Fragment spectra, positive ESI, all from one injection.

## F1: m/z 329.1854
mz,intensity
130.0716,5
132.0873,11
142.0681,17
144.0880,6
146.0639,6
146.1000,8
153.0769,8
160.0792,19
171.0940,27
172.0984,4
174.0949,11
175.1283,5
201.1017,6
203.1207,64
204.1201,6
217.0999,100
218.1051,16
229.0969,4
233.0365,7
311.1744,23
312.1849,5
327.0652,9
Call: Tentatively O=C(C1CCC(O)CC1)N1CC(=O)N2CCc3ccccc3C2C1 (C19H24N2O3, [M+H]+). Some main peaks are unassigned, so the spectrum may be mixed. Observed at 3.5 min.

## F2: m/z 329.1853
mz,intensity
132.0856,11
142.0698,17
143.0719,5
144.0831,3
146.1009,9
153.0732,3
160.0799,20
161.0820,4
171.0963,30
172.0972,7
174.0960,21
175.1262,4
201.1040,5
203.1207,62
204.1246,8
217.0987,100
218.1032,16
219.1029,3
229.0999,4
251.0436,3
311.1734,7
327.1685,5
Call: Best ion formula, uncertain: C19H25N2O3+. Some main peaks are unassigned, so the spectrum may be mixed. Observed at 3.6 min.

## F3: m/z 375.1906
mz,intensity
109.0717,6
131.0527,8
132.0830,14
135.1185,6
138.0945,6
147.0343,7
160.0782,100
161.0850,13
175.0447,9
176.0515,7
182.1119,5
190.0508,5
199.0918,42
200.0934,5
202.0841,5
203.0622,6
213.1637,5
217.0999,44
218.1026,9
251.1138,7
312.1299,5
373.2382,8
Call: Best ion formula, uncertain: C20H27N2O5+. This scan alone may not settle the call. Some main peaks are unassigned, so the spectrum may be mixed. Observed at 3.6 min.

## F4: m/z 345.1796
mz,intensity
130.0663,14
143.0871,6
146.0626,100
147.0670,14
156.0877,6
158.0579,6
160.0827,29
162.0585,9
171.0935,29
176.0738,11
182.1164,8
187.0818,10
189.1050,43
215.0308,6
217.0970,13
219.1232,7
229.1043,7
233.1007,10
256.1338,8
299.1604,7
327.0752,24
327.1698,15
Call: Best ion formula, uncertain: C19H25N2O4+. This scan alone may not settle the call. Some main peaks are unassigned, so the spectrum may be mixed. Observed at 3.7 min.

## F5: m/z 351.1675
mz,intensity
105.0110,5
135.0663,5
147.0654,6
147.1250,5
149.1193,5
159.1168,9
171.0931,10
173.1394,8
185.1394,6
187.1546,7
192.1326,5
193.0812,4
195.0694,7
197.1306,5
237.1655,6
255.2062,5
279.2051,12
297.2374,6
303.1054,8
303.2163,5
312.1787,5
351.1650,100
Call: Best ion formula, uncertain: C19H24N2NaO3+. This ion alone may not settle the call. Observed at 3.8 min.

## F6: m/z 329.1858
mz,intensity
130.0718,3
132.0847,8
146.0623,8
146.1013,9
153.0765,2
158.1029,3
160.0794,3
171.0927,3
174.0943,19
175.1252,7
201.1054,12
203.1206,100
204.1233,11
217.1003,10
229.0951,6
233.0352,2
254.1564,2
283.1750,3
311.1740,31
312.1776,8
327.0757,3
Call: Composition C19H25N2O3+; not identified further. This scan alone may not settle the call. Some main peaks are unassigned, so the spectrum may be mixed. Observed at 3.8 min.

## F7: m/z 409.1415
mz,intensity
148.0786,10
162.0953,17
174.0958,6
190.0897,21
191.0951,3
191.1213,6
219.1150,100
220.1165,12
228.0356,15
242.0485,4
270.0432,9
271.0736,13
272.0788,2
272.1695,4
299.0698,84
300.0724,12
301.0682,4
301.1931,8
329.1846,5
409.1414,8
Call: Ion C19H25N2O6S+, likely [M+H]+ of C19H24N2O6S; structure open. Class: Tetrahydroisoquinolines. Observed at 3.9 min.
Structure candidates for C19H24N2O6S [M+H]+, most likely first: O=C(C1CCCCC1)N1CC(=O)N2CCc3ccc(OS(=O)(=O)O)cc3C2C1 (in silico), p=0.20; none of these, p=0.80
Peak assignments: m/z 148.0786 C6H14NOS+; m/z 162.0953 C7H16NOS+; m/z 190.0897 C8H16NO2S+; m/z 191.1213 C8H19N2OS+; m/z 228.0356 C12H8N2OS+•; m/z 270.0432 C11H12NO5S+; m/z 271.0736 C11H15N2O4S+; m/z 299.0698 C12H15N2O5S+; m/z 329.1846 C19H25N2O3+ (loss of SO3); m/z 409.1414 C19H25N2O6S+ (precursor)

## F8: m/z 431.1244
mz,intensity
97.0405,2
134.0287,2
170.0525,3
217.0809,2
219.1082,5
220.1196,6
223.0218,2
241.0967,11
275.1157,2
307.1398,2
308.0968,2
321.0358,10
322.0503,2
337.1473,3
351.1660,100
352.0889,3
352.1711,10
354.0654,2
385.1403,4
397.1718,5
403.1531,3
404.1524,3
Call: Ion C19H24N2NaO6S+, likely [M+Na]+ of C19H24N2O6S; structure open. This ion alone may not settle the call. Observed at 3.9 min.
Peak assignments: m/z 351.1660 C19H24N2NaO3+ (loss of SO3)

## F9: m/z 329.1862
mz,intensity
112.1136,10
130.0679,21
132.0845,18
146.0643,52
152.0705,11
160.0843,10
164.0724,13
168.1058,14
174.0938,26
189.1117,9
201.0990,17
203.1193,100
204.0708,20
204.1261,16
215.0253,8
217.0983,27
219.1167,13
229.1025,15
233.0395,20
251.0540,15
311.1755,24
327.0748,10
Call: Ion C19H25N2O3+, likely [M+H]+ of C19H24N2O3; structure open. Some main peaks are unassigned, so the spectrum may be mixed. Observed at 3.9 min.

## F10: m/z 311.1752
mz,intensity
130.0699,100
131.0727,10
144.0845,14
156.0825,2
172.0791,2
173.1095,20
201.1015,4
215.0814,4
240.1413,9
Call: Best ion formula, uncertain: C19H23N2O2+. Some main peaks are unassigned, so the spectrum may be mixed. Observed at 4.0 min.

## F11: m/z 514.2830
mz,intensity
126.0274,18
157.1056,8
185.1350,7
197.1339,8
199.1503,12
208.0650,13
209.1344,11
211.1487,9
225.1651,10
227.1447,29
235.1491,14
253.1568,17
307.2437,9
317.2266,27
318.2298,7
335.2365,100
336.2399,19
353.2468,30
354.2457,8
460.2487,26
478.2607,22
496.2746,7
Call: Tentatively 7-oxo-taurodeoxycholate, CC(CCC(=O)NCCS(=O)(=O)O)C1CCC2C3C(=O)CC4CC(O)CCC4(C)C3CC(O)C12C (C26H43NO7S, [M+H]+). Class: Steroids and steroid derivatives. Observed at 4.0 min.
Structure candidates for C26H43NO7S [M+H]+, most likely first: 7-oxo-taurodeoxycholate, CC(CCC(=O)NCCS(=O)(=O)O)C1CCC2C3C(=O)CC4CC(O)CCC4(C)C3CC(O)C12C, p=0.69; none of these, p=0.31
Peak assignments: m/z 185.1350 C11H21S+; m/z 199.1503 C12H23S+; m/z 209.1344 C13H21S+; m/z 211.1487 C16H19+; m/z 225.1651 C14H25S+; m/z 227.1447 C13H23OS+; m/z 235.1491 C18H19+; m/z 253.1568 C18H21O+; m/z 317.2266 C24H29+; m/z 335.2365 C24H31O+; m/z 353.2468 C24H33O2+; m/z 460.2487 C26H38NO4S+ (loss of 3 H2O); m/z 478.2607 C26H40NO5S+ (loss of 2 H2O); m/z 496.2746 C26H42NO6S+ (loss of H2O)

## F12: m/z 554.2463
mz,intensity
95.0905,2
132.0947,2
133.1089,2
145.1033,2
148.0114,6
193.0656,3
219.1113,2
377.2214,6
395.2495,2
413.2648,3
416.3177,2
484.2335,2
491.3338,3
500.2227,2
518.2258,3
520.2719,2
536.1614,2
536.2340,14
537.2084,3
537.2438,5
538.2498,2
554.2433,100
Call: Losses from the precursor: H2O to 536.2340, 2 H2O to 518.2258. Formula: undetermined. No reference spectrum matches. Observed at 4.3 min.

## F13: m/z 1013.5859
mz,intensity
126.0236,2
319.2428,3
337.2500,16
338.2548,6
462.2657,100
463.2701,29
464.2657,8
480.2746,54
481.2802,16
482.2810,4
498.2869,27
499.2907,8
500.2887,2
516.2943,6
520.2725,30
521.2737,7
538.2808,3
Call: Best ion formula, uncertain: C52H89N2O13S2+. This ion alone may not settle the call. Observed at 4.4 min.

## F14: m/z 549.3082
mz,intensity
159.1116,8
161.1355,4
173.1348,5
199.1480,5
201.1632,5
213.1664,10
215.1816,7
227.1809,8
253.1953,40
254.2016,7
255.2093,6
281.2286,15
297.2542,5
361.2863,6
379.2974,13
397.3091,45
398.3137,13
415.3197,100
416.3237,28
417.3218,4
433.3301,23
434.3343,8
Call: Composition C27H49O9S+; not identified further. This scan alone may not settle the call. Some main peaks are unassigned, so the spectrum may be mixed. Observed at 4.4 min.

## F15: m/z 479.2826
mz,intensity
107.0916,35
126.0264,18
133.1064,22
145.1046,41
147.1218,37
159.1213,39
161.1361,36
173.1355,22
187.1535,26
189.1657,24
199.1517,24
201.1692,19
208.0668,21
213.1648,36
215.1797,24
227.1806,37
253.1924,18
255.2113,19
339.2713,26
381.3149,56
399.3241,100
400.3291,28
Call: Ion C27H43O5S+, likely [M+H-2H2O]+ of C27H46O7S; structure open. Class: Steroids and steroid derivatives. Observed at 4.8 min.
Peak assignments: m/z 145.1046 C8H17S+; m/z 161.1361 C9H21S+; m/z 173.1355 C10H21S+; m/z 189.1657 C11H25S+; m/z 199.1517 C12H23S+; m/z 213.1648 C16H21+; m/z 215.1797 C16H23+; m/z 227.1806 C17H23+; m/z 255.2113 C19H27+; m/z 339.2713 C21H39OS+; m/z 381.3149 C27H41O+ (loss of H2O4S); m/z 399.3241 C27H43O2+ (loss of SO3)

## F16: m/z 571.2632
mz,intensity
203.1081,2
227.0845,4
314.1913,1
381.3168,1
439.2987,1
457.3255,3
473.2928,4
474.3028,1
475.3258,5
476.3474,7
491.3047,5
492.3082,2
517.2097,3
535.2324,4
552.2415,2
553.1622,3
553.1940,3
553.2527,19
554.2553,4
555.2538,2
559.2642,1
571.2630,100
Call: Losses from the precursor: H2O to 553.2527, SO3 to 491.3047. Formula: undetermined. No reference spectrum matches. Observed at 4.8 min.

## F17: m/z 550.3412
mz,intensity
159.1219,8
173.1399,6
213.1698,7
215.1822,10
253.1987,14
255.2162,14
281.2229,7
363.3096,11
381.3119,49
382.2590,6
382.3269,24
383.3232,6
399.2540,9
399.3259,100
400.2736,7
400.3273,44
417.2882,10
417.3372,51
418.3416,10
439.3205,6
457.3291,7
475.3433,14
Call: Likely CC(CCCC(C)(O)COS(=O)(=O)O)C1CCC2C3C(O)CC4CC(O)CCC4(C)C3CC(O)C12C or a close isomer (C27H48O8S, [M+NH4]+). Class: Steroids and steroid derivatives. Observed at 4.9 min.
Structure candidates for C27H48O8S [M+NH4]+, most likely first: CC(CCCC(C)(O)COS(=O)(=O)O)C1CCC2C3C(O)CC4CC(O)CCC4(C)C3CC(O)C12C, p=0.08; 5b-Cyprinol sulfate, CC(CCCC(CO)COS(=O)(=O)O)C1CCC2C3C(O)CC4CC(O)CCC4(C)C3CC(O)C12C, p=0.04; CC(COS(=O)(=O)O)C(O)CCC(C)C1CCC2C3C(O)CC4CC(O)CCC4(C)C3CC(O)C12C, p=0.04; none of these, p=0.84
Peak assignments: m/z 215.1822 C13H27S+; m/z 253.1987 C16H29S+; m/z 399.3259 C24H47O2S+; m/z 417.3372 C24H49O3S+; m/z 439.3205 C26H47O3S+; m/z 475.3433 C26H51O5S+ (loss of CHNO3)

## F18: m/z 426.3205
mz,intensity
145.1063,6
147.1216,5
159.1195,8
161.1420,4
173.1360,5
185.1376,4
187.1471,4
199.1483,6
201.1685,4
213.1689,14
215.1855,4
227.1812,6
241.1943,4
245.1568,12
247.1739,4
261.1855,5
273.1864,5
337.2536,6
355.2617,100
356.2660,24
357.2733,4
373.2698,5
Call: [M+NH4]+ of C24H40O5; a weak lead is cholic acid, CC(CCC(=O)O)C1CCC2C3C(O)CC4CC(O)CCC4(C)C3CC(O)C12C or something close to it. Class: Steroids and steroid derivatives. This scan alone may not settle the call. Observed at 5.0 min.
Structure candidates for C24H40O5 [M+NH4]+, most likely first: cholic acid, CC(CCC(=O)O)C1CCC2C3C(O)CC4CC(O)CCC4(C)C3CC(O)C12C, p=0.31; Muricholic acid, CC(CCC(=O)O)C1CCC2C3C(O)C(O)C4CC(O)CCC4(C)C3CCC12C, p=0.08; 1,3,12-Trihydroxycholan-24-oic acid, CC(CCC(=O)O)C1CCC2C3CCC4CC(O)CC(O)C4(C)C3CC(O)C12C, p=0.04; 1beta,3alpha,7alpha-Trihydroxy-5beta-cholan-24-oic Acid, CC(CCC(=O)O)C1CCC2C3C(O)CC4CC(O)CC(O)C4(C)C3CCC12C, p=0.03; none of these, p=0.54
Peak assignments: m/z 199.1483 C15H19+; m/z 337.2536 C24H33O+ (loss of H11NO4); m/z 355.2617 C24H35O2+ (loss of H9NO3)

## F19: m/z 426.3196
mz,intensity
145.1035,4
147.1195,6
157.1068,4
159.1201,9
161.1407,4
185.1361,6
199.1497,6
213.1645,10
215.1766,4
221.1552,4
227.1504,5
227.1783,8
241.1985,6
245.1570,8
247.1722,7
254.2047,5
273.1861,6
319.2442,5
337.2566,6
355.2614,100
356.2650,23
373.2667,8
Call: Likely cholic acid, CC(CCC(=O)O)C1CCC2C3C(O)CC4CC(O)CCC4(C)C3CC(O)C12C or a close isomer (C24H40O5, [M+NH4]+). Class: Steroids and steroid derivatives. This scan alone may not settle the call. Observed at 5.0 min.
Structure candidates for C24H40O5 [M+NH4]+, most likely first: Muricholic acid, CC(CCC(=O)O)C1CCC2C3C(O)C(O)C4CC(O)CCC4(C)C3CCC12C, p=0.25; cholic acid, CC(CCC(=O)O)C1CCC2C3C(O)CC4CC(O)CCC4(C)C3CC(O)C12C, p=0.08; CC(CCC(=O)O)C1CC(O)C2C3CCC4CC(O)CCC4(C)C3C(O)CC12C, p=0.03; CC(CCC(=O)O)C1CCC2C3C(O)CC4CCC(O)CC4(C)C3CC(O)C12C, p=0.03; none of these, p=0.61
Peak assignments: m/z 213.1645 C16H21+; m/z 227.1783 C17H23+; m/z 355.2614 C24H35O2+ (loss of H9NO3)

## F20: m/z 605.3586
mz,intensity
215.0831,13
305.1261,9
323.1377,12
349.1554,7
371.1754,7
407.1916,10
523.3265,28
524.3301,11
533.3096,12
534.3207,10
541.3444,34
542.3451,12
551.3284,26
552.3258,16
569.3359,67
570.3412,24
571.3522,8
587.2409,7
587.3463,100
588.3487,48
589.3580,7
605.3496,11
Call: Best ion formula, uncertain: C36H49N2O6+. Observed at 5.0 min.
Peak assignments: m/z 305.1261 C19H17N2O2+; m/z 323.1377 C19H19N2O3+; m/z 349.1554 C21H21N2O3+; m/z 371.1754 C24H23N2O2+; m/z 523.3265 C32H45NO5+•; m/z 533.3096 C33H43NO5+•; m/z 534.3207 C33H44NO5+ (loss of C3H5NO); m/z 541.3444 C35H45N2O3+ (loss of CH2O2 + H2O); m/z 551.3284 C36H43N2O3+ (loss of 3 H2O); m/z 569.3359 C36H45N2O4+ (loss of 2 H2O); m/z 587.3463 C36H47N2O5+ (loss of H2O)

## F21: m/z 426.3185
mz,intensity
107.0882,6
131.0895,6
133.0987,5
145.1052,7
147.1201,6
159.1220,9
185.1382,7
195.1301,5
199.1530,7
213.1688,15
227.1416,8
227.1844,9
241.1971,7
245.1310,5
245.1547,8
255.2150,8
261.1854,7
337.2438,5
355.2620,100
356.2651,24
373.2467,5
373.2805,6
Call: Likely cholic acid, CC(CCC(=O)O)C1CCC2C3C(O)CC4CC(O)CCC4(C)C3CC(O)C12C or a close isomer (C24H40O5, [M+NH4]+). Class: Steroids and steroid derivatives. This scan alone may not settle the call. Observed at 5.1 min.
Structure candidates for C24H40O5 [M+NH4]+, most likely first: Muricholic acid, CC(CCC(=O)O)C1CCC2C3C(O)C(O)C4CC(O)CCC4(C)C3CCC12C, p=0.14; avicholic acid, CC(CCC(=O)O)C1C(O)CC2C3C(O)CC4CC(O)CCC4(C)C3CCC21C, p=0.05; 1beta,3alpha,7alpha-Trihydroxy-5beta-cholan-24-oic Acid, CC(CCC(=O)O)C1CCC2C3C(O)CC4CC(O)CC(O)C4(C)C3CCC12C, p=0.05; cholic acid, CC(CCC(=O)O)C1CCC2C3C(O)CC4CC(O)CCC4(C)C3CC(O)C12C, p=0.04; CC(CCC(=O)O)C1CC(O)C2C3CCC4CC(O)CCC4(C)C3C(O)CC12C, p=0.04; none of these, p=0.68
Peak assignments: m/z 227.1416 C16H19O+; m/z 355.2620 C24H35O2+ (loss of H9NO3)

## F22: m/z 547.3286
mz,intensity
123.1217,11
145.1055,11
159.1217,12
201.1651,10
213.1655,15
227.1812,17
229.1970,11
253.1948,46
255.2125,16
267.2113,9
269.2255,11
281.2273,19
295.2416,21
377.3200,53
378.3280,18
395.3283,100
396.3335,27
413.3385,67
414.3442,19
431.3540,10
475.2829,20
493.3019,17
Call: Ion C28H51O8S+, likely [M+H]+ of C28H50O8S; structure open. Observed at 5.1 min.

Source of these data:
Source given for the study: animalia
Instrument: maXis
Preparation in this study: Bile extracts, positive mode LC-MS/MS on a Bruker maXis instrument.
Material: bile
Method: positive mode LC-MS/MS, maXis
Dataset: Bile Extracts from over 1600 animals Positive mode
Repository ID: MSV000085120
